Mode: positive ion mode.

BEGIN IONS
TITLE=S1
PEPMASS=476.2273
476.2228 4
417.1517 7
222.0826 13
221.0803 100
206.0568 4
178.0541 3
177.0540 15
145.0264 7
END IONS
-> Assigned ions: 417.1517 C22H25O8+, 221.0803 C12H13O4+, 177.0540 C10H9O3+, 145.0264 C9H5O2+. Tentative composition C25H34NO8+. Retention 4.2 min.

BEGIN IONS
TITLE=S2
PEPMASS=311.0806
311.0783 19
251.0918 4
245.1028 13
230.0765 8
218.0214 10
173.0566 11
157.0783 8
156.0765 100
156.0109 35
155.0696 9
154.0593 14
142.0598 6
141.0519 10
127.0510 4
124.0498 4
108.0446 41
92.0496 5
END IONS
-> Main product ions: 156.0765 C6H10N3O2+, 156.0109 C6H6NO2S+, 154.0593 C6H8N3O2+, 108.0446 C6H6NO+. [M+H]+ of C12H14N4O4S, probably Sulfadimethoxine, COc1cc(NS(=O)(=O)c2ccc(N)cc2)nc(OC)n1. Class: Benzene and substituted derivatives. Retention 5.2 min.
Chance of each structure for C12H14N4O4S [M+H]+: 78% Sulfadimethoxine, COc1cc(NS(=O)(=O)c2ccc(N)cc2)nc(OC)n1 | 9% sulphamoprine, COc1cc(OC)nc(NS(=O)(=O)c2ccc(N)cc2)n1 | 5% Sulfadoxine, COc1ncnc(NS(=O)(=O)c2ccc(N)cc2)c1OC | 8% not listed

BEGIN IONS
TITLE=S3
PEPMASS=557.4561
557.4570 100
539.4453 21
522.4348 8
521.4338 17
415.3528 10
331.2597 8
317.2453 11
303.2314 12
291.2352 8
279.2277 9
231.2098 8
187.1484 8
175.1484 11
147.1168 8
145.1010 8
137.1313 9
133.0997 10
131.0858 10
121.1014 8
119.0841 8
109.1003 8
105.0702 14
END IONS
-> Neutral losses: H2O to 539.4453, 2 H2O to 521.4338. Fragments: 539.4453 C36H59O3+, 521.4338 C36H57O2+, 105.0702 C8H9+. Tentative composition C36H61O4+. Retention 8.1 min.

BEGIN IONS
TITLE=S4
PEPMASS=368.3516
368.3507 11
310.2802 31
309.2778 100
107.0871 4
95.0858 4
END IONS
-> Neutral losses: C3H9N to 309.2778. Likely formula C23H46NO2 ([M]+, ion C23H46NO2+). Retention 8.6 min.

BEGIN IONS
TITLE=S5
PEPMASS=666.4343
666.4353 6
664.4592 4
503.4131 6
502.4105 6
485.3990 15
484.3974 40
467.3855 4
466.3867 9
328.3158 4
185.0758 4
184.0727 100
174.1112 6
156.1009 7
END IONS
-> A weak lead: PC 25:1;O2, C33H64NO10P, [M+H]+. A better scan would help confirm this. Retention 8.9 min.

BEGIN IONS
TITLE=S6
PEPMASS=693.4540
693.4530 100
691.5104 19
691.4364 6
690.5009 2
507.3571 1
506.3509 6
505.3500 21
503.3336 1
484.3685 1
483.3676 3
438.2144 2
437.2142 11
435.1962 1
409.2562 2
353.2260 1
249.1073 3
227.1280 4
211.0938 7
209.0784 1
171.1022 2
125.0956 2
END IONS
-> Main product ions: 437.2142 C21H34NaO8+, 227.1280 C12H19O4+. Tentative composition C37H66NaO10+. Retention 11.1 min.

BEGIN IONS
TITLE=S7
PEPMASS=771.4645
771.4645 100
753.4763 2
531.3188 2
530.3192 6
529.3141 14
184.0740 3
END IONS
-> [M+Na]+ of C42H68O11, probably CCC(C(=O)O)C1CCC(C)C(C(C)C(O)C(C)C(=O)C(CC)C2OC3(C=CC(=O)C4(CCC(C)(C5CCC(O)(CC)C(C)O5)O4)O3)C(C)CC2C)O1. Retention 11.1 min.
Chance of each structure for C42H68O11 [M+Na]+: 76% CCC(C(=O)O)C1CCC(C)C(C(C)C(O)C(C)C(=O)C(CC)C2OC3(C=CC(=O)C4(CCC(C)(C5CCC(O)(CC)C(C)O5)O4)O3)C(C)CC2C)O1 | 24% not listed

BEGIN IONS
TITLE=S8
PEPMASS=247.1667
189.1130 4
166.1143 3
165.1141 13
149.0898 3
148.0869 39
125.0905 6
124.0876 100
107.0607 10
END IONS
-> Fragments: 165.1141 C8H13N4+, 148.0869 C8H10N3+, 124.0876 C6H10N3+, 107.0607 C6H7N2+. Tentative composition C12H19N6+. Retention 14.2 min.

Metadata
Study organism: Homo sapiens
Instrument: maXis
Project: Mattress Dust
MassIVE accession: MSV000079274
